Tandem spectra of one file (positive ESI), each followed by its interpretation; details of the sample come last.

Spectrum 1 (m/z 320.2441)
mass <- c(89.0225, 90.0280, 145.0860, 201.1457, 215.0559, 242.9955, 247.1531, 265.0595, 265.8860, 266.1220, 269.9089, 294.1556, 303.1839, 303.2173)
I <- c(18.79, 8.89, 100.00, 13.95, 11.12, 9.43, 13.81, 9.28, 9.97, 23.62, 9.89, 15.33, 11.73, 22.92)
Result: Tentative composition C16H34NO5+. Estimated probability 0.69. tR 6.7 min.
Assigned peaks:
89.0225 = C3H5O3+
145.0860 = C7H13O3+
247.1531 = C12H23O5+
303.2173 = C16H31O5+

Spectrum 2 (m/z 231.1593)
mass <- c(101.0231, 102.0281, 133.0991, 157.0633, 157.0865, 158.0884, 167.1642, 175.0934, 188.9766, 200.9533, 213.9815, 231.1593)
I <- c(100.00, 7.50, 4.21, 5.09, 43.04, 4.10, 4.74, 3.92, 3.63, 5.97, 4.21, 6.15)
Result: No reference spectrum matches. Ranked ion formulas (unconfirmed): C12H23O4+ (44% of fragment height). tR 5.7 min.

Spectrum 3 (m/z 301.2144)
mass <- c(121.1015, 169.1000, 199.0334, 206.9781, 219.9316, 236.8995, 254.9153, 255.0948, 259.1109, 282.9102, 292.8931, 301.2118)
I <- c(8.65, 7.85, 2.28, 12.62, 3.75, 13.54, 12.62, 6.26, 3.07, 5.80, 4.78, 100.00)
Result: Tentative composition C18H30NaO2+. Another ion of the same compound would help confirm this. tR 6.2 min.

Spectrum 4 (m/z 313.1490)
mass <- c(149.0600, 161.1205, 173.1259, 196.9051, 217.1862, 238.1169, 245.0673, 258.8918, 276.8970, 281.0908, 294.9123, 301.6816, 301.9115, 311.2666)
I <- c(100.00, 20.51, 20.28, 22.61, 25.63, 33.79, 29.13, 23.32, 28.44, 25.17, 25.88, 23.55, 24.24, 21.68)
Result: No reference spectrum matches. No confident formula. Mass differences fit C2H5NO2 to 238.1169. tR 5.6 min.

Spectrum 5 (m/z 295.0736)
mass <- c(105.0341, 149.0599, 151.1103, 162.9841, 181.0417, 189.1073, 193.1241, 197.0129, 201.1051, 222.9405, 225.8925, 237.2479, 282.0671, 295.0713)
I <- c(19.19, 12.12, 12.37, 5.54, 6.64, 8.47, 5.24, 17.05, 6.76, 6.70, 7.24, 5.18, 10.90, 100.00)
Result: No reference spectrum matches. Ranked ion formulas (unconfirmed): C13H15N2O4S+ (56% of fragment height). tR 6.0 min.

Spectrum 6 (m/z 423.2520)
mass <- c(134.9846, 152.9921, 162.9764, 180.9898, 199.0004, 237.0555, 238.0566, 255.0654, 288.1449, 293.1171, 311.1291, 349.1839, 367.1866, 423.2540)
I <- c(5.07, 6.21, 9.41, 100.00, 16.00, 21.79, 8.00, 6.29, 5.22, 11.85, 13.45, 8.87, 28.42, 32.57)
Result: [M+H]+ of C20H39O7P, probably dibutyl 2-dibutoxyphosphorylbutanedioate, CCCCOC(=O)CC(C(=O)OCCCC)P(=O)(OCCCC)OCCCC. Estimated probability 0.73. tR 6.8 min.
Assigned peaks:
134.9846 = C3H4O4P+
180.9898 = C4H6O6P+
199.0004 = C4H8O7P+
255.0654 = C8H16O7P+
293.1171 = C12H22O6P+
311.1291 = C12H24O7P+
367.1866 = C16H32O7P+
423.2540 = C20H40O7P+ precursor
Possible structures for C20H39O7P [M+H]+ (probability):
dibutyl 2-dibutoxyphosphorylbutanedioate, CCCCOC(=O)CC(C(=O)OCCCC)P(=O)(OCCCC)OCCCC (73%)
not listed (27%)

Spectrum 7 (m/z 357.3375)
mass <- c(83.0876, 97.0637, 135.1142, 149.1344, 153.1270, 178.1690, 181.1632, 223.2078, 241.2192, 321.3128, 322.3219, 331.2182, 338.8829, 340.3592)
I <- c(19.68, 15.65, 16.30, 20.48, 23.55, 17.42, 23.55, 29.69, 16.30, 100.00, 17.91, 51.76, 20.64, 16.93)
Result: Tentative composition C22H45O3+. Much of the strong signal is not assigned to this ion. tR 7.6 min.

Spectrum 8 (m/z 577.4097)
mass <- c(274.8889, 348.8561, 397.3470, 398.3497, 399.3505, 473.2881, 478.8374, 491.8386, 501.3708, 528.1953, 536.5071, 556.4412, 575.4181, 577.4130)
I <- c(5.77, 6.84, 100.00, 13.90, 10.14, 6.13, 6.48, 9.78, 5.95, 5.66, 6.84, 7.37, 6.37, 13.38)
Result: Tentative composition C34H57O7+. Estimated probability 0.60. tR 7.0 min.
Assigned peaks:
397.3470 = C28H45O+
577.4130 = C34H57O7+ precursor
Possible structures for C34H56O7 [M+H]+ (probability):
CC(C)C(C)CCC(C)C1CCC2C3CC=C4CC(OC5OC(CO)C(O)C(O)C5O)CCC4(C)C3C(=O)CC12C (10%)
CC1CCC2(CC3CC4C5CCC6CC(OC7OC(CO)C(O)C(O)C7O)CCC6(C)C5CCC4(C)C3C2C)OC1 (5%)
not listed (85%)

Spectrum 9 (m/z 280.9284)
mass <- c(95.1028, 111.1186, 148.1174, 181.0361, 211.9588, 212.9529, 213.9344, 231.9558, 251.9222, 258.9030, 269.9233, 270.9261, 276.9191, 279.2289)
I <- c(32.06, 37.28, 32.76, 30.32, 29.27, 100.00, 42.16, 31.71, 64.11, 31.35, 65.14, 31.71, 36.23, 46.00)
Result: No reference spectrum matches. No confident formula. tR 5.8 min.

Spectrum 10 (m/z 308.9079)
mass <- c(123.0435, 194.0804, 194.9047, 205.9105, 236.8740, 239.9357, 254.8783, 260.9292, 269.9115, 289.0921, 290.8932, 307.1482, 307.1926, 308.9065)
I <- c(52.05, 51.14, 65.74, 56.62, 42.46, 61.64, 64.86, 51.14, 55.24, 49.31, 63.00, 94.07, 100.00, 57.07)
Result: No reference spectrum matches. No confident formula. Mass differences fit 3 H2O to 254.8783. tR 4.6 min.

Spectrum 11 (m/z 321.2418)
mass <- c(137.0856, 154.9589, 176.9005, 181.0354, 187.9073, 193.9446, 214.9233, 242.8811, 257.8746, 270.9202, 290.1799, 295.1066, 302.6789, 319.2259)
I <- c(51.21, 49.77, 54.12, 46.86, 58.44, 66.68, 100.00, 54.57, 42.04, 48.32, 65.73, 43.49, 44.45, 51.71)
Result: Tentative composition C18H34NaO3+. Another ion of the same compound would help confirm this. Much of the strong signal is not assigned to this ion. tR 6.8 min.

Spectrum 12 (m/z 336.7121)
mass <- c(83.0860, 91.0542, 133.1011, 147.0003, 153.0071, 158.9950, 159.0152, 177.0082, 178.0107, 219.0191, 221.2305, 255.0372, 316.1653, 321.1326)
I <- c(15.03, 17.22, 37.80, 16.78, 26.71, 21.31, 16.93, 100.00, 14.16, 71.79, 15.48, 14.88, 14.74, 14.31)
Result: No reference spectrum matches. No confident formula. tR 7.1 min.

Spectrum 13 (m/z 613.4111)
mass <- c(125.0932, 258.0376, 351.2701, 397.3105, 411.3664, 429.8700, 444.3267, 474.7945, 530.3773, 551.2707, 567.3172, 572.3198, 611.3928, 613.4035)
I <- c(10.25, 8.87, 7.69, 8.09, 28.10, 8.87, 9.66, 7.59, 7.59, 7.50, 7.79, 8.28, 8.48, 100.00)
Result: Ion formula C35H58NaO7+; adduct and structure open. Another ion of the same compound would help confirm this. tR 7.2 min.

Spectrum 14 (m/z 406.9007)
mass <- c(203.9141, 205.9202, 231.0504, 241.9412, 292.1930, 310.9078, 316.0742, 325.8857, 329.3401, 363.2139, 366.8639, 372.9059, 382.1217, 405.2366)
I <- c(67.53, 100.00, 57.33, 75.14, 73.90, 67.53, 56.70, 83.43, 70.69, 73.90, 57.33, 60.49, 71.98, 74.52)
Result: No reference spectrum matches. No confident formula. tR 4.7 min.

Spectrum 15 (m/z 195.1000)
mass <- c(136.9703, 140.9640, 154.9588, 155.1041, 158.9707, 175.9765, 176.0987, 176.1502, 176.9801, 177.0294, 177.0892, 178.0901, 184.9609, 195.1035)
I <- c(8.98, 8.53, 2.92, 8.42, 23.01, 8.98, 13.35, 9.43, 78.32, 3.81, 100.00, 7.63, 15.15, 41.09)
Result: Tentative composition C9H16NaO3+. Another ion of the same compound would help confirm this. tR 4.3 min.

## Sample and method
Acquired on: maXis
Sample: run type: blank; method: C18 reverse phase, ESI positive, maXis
Study: Shiseido skin samples
Repository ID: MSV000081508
